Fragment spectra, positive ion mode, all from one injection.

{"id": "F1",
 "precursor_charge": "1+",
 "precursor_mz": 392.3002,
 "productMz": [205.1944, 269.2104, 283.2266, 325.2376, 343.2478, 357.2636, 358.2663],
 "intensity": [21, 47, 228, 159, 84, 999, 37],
 "annotation": ["", "", "C17H31O3+ (loss of C3H11NO3)", "C19H33O4+ (loss of CH9NO2)", "C19H35O5+ (loss of CH7NO)", "C20H37O5+ (loss of H2O + NH3)", ""]}
Interpretation: C20H42NO6+; most likely C20H38O6 as [M+NH4]+. No structure assigned. This scan alone may not settle the call. It comes off at 2.9 min.

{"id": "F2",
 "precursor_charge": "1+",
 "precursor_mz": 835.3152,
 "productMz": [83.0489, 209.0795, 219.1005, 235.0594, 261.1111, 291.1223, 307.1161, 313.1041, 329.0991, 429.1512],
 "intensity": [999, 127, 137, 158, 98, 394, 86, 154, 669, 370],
 "annotation": ["C5H7O+", "C11H13O4+", "C13H15O3+", "C12H11O5+", "C15H17O4+", "C16H19O5+", "C16H19O6+", "", "", ""]}
Interpretation: Best ion formula, uncertain: C42H52NaO16+. This ion alone may not settle the call. It comes off at 2.9 min.

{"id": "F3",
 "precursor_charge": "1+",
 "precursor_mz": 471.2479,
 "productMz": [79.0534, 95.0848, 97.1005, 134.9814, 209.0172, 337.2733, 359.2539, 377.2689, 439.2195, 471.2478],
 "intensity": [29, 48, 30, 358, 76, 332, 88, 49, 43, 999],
 "annotation": ["C6H7+", "C7H11+", "C7H13+", "CH5NaO4P+", "C4H11NaO6P+", "C21H37O3+ (loss of CH4NaO4P)", "C21H36NaO3+ (loss of CH5O4P)", "", "C21H37NaO6P+ (loss of CH4O)", "C22H41NaO7P+ precursor"]}
Interpretation: [M+Na]+ of C22H41O7P; a weak lead is CCCCCC=CCC=CCCCCCCCC(=O)OCC(O)COP(=O)(O)OC or something close to it. Likely class: Glycerophospholipids. It comes off at 4.7 min.
Possible structures for C22H41O7P [M+Na]+ (probability): 0.35 CCCCCC=CCC=CCCCCCCCC(=O)OCC(O)COP(=O)(O)OC; 0.06 CCCCCC=CCC=CCCCCCCCC(=O)OC(CO)COP(=O)(O)OC (in silico); 0.59 other

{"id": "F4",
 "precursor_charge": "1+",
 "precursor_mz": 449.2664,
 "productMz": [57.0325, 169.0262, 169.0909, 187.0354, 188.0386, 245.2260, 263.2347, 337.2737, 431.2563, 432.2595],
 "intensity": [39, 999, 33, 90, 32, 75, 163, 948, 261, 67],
 "annotation": ["", "C4H10O5P+", "", "C4H12O6P+", "", "C18H29+", "C18H31O+ (loss of C4H11O6P)", "C21H37O3+ (loss of CH5O4P)", "C22H40O6P+ (loss of H2O)", ""]}
Interpretation: [M+H]+ of C22H41O7P; a weak lead is CCCCCC=CCC=CCCCCCCCC(=O)OCC(O)COP(=O)(O)OC or something close to it. Likely class: Glycerophospholipids. It comes off at 4.6 min.
Possible structures for C22H41O7P [M+H]+ (probability): 0.43 CCCCCC=CCC=CCCCCCCCC(=O)OCC(O)COP(=O)(O)OC; 0.05 CCCCCC=CCC=CCCCCCCCC(=O)OC(CO)COP(=O)(O)OC (in silico); 0.52 other

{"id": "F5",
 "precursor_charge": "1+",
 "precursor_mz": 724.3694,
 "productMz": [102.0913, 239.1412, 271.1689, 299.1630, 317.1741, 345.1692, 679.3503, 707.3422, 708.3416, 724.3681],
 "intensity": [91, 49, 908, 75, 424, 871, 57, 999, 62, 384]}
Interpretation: Ranked ion formulas (unconfirmed): C46H50N3O5+ (score 0.17, explains 93%); C44H51N3NaO5+ (score 0.15, explains 96%). Losses from the precursor: NH3 to 707.3422. Low-mass fragments fit 102.0913 C5H12NO+. It comes off at 3.6 min.

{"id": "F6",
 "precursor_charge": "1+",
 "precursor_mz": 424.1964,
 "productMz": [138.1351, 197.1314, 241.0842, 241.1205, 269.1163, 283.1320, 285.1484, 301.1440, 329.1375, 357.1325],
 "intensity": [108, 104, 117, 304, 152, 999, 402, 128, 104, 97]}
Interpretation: Likely metal adduct ion. It comes off at 1.9 min.

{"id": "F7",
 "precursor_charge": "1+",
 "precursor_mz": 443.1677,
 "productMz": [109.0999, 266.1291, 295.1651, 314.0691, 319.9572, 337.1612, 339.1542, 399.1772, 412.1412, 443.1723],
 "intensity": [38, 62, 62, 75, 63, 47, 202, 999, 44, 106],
 "annotation": ["", "", "C18H24NaO2+ (loss of C4H4O6)", "", "", "", "C19H24NaO4+ (loss of C3H4O4)", "C21H28NaO6+ (loss of CO2)", "", ""]}
Interpretation: Best ion formula, uncertain: C22H28NaO8+. This scan alone may not settle the call. It comes off at 1.9 min.

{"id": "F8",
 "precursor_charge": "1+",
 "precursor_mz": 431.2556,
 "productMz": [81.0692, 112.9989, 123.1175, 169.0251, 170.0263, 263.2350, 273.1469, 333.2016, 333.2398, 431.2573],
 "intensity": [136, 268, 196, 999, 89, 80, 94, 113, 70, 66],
 "annotation": ["C6H9+", "CH6O4P+", "", "C4H10O5P+", "", "C18H31O+ (loss of C4H9O5P)", "", "", "C21H33O3+ (loss of CH7O3P)", "C22H40O6P+ precursor"]}
Interpretation: Best ion formula, uncertain: C22H40O6P+. This ion alone may not settle the call. It comes off at 4.8 min.

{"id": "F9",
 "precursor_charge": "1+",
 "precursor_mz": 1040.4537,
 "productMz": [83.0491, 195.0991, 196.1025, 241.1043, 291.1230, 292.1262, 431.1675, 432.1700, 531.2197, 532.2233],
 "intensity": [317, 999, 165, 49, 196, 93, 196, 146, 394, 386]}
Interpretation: Composition C52H72NaO20+; not identified further. What was isolated is the M+1 isotope of that ion. It comes off at 3.4 min.

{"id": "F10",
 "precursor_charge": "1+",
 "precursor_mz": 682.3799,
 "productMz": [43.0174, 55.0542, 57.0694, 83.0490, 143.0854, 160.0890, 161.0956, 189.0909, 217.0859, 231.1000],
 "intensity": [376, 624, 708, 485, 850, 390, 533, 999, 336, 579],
 "annotation": ["C2H3O+", "C4H7+", "C4H9+", "C5H7O+", "C11H11+", "", "C11H13O+", "C12H13O2+", "C13H13O3+", "C14H15O3+"]}
Interpretation: [M+NH4]+ of C35H52O12; a weak lead is CC=C(C)C(=O)OC1C(C)=C2C(C1OC(=O)CCCCCCC)C(C)(OC(C)=O)CC(OC(=O)C(C)CC)C1(O)C2OC(=O)C1(C)O or something close to it. Likely class: Carboxylic acids and derivatives. It comes off at 4.5 min.
Possible structures for C35H52O12 [M+NH4]+ (probability): 0.07 CC=C(C)C(=O)OC1C(C)=C2C(C1OC(=O)CCCCCCC)C(C)(OC(C)=O)CC(OC(=O)C(C)CC)C1(O)C2OC(=O)C1(C)O; 0.04 CC=C(C)C(=O)OC1C(C)=C2C(C1OC(=O)CCCC(C)CC)C(C)(OC(C)=O)CC(OC(=O)C(C)CC)C1(O)C2OC(=O)C1(C)O; 0.89 other

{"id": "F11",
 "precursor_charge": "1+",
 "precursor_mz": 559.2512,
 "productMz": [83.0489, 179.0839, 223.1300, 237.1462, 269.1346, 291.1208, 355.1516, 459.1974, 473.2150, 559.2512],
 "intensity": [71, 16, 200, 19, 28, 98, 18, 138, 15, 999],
 "annotation": ["C5H7O+", "C14H11+", "C11H20NaO3+", "", "C12H22NaO5+", "", "", "", "", "C28H40NaO10+ precursor"]}
Interpretation: C28H40NaO10+; most likely C28H40O10 as [M+Na]+. No structure assigned. It comes off at 4.1 min.
Possible structures for C28H40O10 [M+Na]+ (probability): 0.16 CC=C(C)C(=O)OC(c1cc(OC)c2c(c1)OCO2)C(C)OC(=O)C(C)(O)C(C)OC(=O)CCCCCC (in silico); 0.84 other

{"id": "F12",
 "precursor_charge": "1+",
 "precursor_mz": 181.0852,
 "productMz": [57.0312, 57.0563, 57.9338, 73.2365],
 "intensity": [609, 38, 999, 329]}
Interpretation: Best ion formula, uncertain: C10H13O3+. Much of the strong signal is not assigned to this ion. It comes off at 4.0 min.

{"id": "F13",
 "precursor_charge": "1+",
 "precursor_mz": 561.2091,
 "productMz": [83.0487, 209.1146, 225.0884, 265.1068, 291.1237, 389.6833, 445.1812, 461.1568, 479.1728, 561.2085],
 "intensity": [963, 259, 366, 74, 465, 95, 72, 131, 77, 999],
 "annotation": ["C5H7O+", "", "C10H18KO3+", "C14H17O5+", "", "", "", "C22H30KO8+ (loss of C5H8O2)", "", "C27H38KO10+ precursor"]}
Interpretation: C27H38KO10+; most likely C27H38O10 as [M+K]+. No structure assigned. It comes off at 3.8 min.
Possible structures for C27H38O10 [M+K]+ (probability): 0.50 Neohelmanthicin C, CC=C(C)C(=O)OC(c1cc(OC)c2c(c1)OCO2)C(C)OC(=O)C(C)(O)C(C)OC(=O)CCCCC; 0.50 other

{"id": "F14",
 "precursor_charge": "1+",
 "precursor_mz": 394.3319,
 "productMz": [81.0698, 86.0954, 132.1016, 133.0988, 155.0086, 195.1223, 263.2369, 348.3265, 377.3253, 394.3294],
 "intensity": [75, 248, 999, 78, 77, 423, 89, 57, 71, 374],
 "annotation": ["C6H9+", "C5H12N+", "C6H14NO2+", "", "", "", "C18H31O+ (loss of C6H13NO2)", "C23H42NO+ (loss of CH2O2)", "", "C24H44NO3+ precursor"]}
Interpretation: Tentatively the lipid FA 18:2 amide of leucine (C24H43NO3, [M+H]+). It comes off at 4.7 min.

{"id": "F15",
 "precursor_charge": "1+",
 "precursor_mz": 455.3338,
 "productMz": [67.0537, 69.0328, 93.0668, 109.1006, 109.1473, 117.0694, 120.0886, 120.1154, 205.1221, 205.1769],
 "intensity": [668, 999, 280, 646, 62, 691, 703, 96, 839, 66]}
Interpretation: Low-mass fragments fit 117.0694 C9H9+, 109.1006 C8H13+, 67.0537 C5H7+. It comes off at 4.8 min.

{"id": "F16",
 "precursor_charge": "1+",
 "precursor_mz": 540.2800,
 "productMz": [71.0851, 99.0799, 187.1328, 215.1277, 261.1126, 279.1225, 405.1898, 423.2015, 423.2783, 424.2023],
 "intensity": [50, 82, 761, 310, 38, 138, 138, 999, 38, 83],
 "annotation": ["C5H11+", "C6H11O+", "C10H19O3+", "C11H19O4+", "", "C15H19O5+", "C22H29O7+ (loss of C5H13NO3)", "C22H31O8+ (loss of C5H11NO2)", "", ""]}
Interpretation: Tentatively Neohelmanthicin C, CC=C(C)C(=O)OC(c1cc(OC)c2c(c1)OCO2)C(C)OC(=O)C(C)(O)C(C)OC(=O)CCCCC (C27H38O10, [M+NH4]+). Likely class: Benzodioxoles. It comes off at 3.8 min.
Possible structures for C27H38O10 [M+NH4]+ (probability): 0.60 Neohelmanthicin C, CC=C(C)C(=O)OC(c1cc(OC)c2c(c1)OCO2)C(C)OC(=O)C(C)(O)C(C)OC(=O)CCCCC; 0.40 other

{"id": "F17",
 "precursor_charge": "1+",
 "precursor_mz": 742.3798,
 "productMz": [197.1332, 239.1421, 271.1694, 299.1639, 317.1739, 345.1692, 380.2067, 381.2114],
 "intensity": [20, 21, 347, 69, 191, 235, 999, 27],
 "annotation": ["", "", "C18H23O2+", "C19H23O3+", "C19H25O4+", "C20H25O5+", "C20H30NO6+", ""]}
Interpretation: Best ion formula, uncertain: C40H56NO12+. This ion alone may not settle the call. It comes off at 1.9 min.

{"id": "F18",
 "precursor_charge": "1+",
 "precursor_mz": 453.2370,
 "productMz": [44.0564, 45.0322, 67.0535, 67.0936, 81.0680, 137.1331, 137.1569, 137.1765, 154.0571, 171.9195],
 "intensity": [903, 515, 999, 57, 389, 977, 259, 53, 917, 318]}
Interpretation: Best ion formula, uncertain: C22H39NaO6P+. This ion alone may not settle the call. It comes off at 4.6 min.

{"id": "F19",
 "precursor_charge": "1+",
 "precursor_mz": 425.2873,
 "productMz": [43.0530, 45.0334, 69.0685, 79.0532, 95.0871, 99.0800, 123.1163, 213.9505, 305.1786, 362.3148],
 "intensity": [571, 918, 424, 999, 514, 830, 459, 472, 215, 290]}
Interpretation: Low-mass fragments fit 123.1163 C9H15+, 79.0532 C6H7+, 45.0334 C2H5O+. It comes off at 3.7 min.

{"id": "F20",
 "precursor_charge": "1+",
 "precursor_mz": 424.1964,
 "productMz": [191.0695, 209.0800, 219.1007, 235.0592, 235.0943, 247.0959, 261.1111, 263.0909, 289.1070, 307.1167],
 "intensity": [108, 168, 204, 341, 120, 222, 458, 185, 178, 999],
 "annotation": ["C11H11O3+", "C11H13O4+", "C13H15O3+", "C12H11O5+ (loss of C9H19NO3)", "C13H15O4+ (loss of C8H15NO4)", "C14H15O4+ (loss of C7H15NO4)", "C15H17O4+ (loss of C6H13NO4)", "C14H15O5+ (loss of C7H15NO3)", "C16H17O5+ (loss of C5H13NO3)", "C16H19O6+ (loss of C5H11NO2)"]}
Interpretation: C21H30NO8+; most likely C21H26O8 as [M+NH4]+. No structure assigned. This scan alone may not settle the call. It comes off at 2.9 min.

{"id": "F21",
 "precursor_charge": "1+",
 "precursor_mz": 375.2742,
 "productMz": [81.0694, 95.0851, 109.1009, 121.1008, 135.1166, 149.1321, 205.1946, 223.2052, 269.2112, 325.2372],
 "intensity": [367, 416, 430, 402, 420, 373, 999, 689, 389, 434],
 "annotation": ["C6H9+", "C7H11+", "C8H13+", "C9H13+", "C10H15+", "C11H17+", "C15H25+ (loss of C5H14O6)", "C15H27O+ (loss of C5H12O5)", "C16H29O3+ (loss of C4H10O3)", "C19H33O4+ (loss of CH6O2)"]}
Interpretation: C20H39O6+; most likely C20H38O6 as [M+H]+. No structure assigned. It comes off at 2.9 min.
Possible structures for C20H38O6 [M+H]+ (probability): 0.21 COC(=O)CCCCCCCCCCCCCCC(=O)OCC(O)CO (in silico); 0.79 other

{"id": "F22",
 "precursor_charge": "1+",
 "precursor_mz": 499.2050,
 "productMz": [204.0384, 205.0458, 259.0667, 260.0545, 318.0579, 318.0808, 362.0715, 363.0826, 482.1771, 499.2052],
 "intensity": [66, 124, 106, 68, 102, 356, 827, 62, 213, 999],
 "annotation": ["", "", "C11H12N2NaO4+", "C13H10NO5+", "", "C13H15N2NaO6+•", "", "C16H15N2O8+ (loss of C8H17Na)", "C24H29NNaO8+ (loss of NH3)", "C24H32N2NaO8+ precursor"]}
Interpretation: C24H32N2NaO8+; most likely C24H32N2O8 as [M+Na]+. No structure assigned. This ion alone may not settle the call. It comes off at 1.8 min.

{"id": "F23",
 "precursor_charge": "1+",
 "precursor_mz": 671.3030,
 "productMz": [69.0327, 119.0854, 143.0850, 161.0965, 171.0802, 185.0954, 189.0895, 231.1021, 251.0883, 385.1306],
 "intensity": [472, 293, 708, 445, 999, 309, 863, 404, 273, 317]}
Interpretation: Low-mass fragments fit 143.0850 C11H11+, 119.0854 C9H11+. It comes off at 4.1 min.

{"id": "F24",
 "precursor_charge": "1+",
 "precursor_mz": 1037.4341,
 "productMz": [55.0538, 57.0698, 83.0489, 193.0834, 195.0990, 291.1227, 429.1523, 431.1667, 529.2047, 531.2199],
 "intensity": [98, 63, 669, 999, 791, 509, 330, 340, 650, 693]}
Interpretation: Low-mass fragments fit 57.0698 C4H9+, 55.0538 C4H7+. It comes off at 3.4 min.

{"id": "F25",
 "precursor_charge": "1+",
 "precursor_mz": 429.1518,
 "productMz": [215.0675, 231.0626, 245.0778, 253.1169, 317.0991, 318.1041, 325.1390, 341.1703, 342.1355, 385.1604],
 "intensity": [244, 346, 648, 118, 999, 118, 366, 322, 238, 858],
 "annotation": ["C11H12NaO3+", "C11H12NaO4+ (loss of C10H14O4)", "C12H14NaO4+ (loss of C9H12O4)", "", "", "", "C18H22NaO4+ (loss of C3H4O4)", "C19H26NaO4+ (loss of C2O4)", "", "C20H26NaO6+ (loss of CO2)"]}
Interpretation: Best ion formula, uncertain: C21H26NaO8+. This scan alone may not settle the call. It comes off at 1.8 min.

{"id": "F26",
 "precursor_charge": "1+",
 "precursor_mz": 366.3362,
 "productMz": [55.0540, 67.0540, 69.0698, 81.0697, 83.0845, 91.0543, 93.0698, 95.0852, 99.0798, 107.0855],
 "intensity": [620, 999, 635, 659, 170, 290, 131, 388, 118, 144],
 "annotation": ["C4H7+", "C5H7+", "C5H9+", "C6H9+", "C6H11+", "C7H7+", "C7H9+", "C7H11+", "C6H11O+", "C8H11+"]}
Interpretation: C23H44NO2+; most likely C23H44NO2 as [M]+. No structure assigned. It comes off at 2.0 min.

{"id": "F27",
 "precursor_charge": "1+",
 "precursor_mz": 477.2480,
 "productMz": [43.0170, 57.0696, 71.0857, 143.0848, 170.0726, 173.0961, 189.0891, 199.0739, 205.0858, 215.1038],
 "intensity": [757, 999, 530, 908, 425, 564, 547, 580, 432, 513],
 "annotation": ["C2H3O+", "C4H9+", "C5H11+", "C11H11+", "C12H10O+•", "C12H13O+", "C12H13O2+", "C13H11O2+", "C12H13O3+", ""]}
Interpretation: C26H37O8+; most likely C26H36O8 as [M+H]+. No structure assigned. This scan alone may not settle the call. It comes off at 3.9 min.

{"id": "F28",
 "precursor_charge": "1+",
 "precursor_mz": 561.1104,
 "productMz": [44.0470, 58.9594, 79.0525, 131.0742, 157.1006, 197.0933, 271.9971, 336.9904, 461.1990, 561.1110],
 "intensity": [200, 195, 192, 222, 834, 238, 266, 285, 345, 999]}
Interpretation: Low-mass fragments fit 157.1006 C12H13+. It comes off at 3.9 min.

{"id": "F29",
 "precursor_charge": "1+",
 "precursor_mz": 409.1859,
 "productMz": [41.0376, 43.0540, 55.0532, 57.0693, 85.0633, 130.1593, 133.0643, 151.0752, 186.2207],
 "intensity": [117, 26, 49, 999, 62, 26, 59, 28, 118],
 "annotation": ["C3H5+", "", "C4H7+", "C4H9+", "", "", "C9H9O+", "", ""]}
Interpretation: Best ion formula, uncertain: C21H29O8+. It comes off at 3.4 min.

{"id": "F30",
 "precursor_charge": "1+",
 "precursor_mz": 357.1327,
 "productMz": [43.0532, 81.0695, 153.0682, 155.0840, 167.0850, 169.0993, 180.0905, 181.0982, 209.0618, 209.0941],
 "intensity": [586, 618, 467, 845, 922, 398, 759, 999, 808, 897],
 "annotation": ["C3H7+", "C6H9+", "", "C12H11+", "C13H11+ (loss of C7H10O6)", "", "", "", "", "C15H13O+ (loss of C5H8O5)"]}
Interpretation: C20H21O6+; most likely C20H20O6 as [M+H]+. No structure assigned. It comes off at 2.4 min.
Possible structures for C20H20O6 [M+H]+ (probability): 0.15 CC(=O)OCc1cc(COC(C)=O)c(OC(C)=O)c(-c2ccccc2)c1; 0.85 other

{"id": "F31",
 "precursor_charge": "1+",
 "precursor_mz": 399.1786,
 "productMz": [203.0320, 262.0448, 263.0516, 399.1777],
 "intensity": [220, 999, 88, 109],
 "annotation": ["C11H7O4+ (loss of C10H21NaO2)", "", "C11H12NaO6+ (loss of C10H16)", "C21H28NaO6+ precursor"]}
Interpretation: Best ion formula, uncertain: C21H28NaO6+. It comes off at 2.8 min.

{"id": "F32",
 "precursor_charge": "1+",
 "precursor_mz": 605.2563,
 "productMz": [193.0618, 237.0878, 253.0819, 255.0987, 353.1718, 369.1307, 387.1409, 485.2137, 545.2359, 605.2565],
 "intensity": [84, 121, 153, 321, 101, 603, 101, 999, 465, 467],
 "annotation": ["C12H10NaO+", "C14H14NaO2+", "C14H14NaO3+", "C14H16NaO3+", "", "C19H22NaO6+", "", "", "", "C29H42NaO12+ precursor"]}
Interpretation: C29H42NaO12+; most likely C29H42O12 as [M+Na]+. No structure assigned. It comes off at 2.6 min.

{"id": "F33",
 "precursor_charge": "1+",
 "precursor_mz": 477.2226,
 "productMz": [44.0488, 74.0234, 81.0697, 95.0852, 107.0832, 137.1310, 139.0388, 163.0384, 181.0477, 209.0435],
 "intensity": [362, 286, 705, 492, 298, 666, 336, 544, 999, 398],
 "annotation": ["C2H6N+", "C2H4NO2+", "C6H9+", "C7H11+", "", "C10H17+", "C7H7O3+", "C9H7O3+", "C9H9O4+", "C10H9O5+"]}
Interpretation: C24H33N2O8+; most likely C24H32N2O8 as [M+H]+. No structure assigned. This scan alone may not settle the call. It comes off at 1.8 min.

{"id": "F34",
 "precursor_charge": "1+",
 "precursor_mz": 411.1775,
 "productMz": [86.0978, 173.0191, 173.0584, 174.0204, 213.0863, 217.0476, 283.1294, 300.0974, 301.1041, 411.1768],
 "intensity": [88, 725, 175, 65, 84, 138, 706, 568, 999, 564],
 "annotation": ["", "", "C11H9O2+", "", "", "C12H9O4+ (loss of C10H19NaO2)", "C16H20NaO3+ (loss of C6H8O3)", "", "", "C22H28NaO6+ precursor"]}
Interpretation: C22H28NaO6+; most likely C22H28O6 as [M+Na]+. No structure assigned. It comes off at 4.7 min.

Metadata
Source: Thapsia garganica
Preparation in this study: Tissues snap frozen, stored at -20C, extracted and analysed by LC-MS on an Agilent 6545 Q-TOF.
Dataset: Thapsia Chemical Defense
Keywords: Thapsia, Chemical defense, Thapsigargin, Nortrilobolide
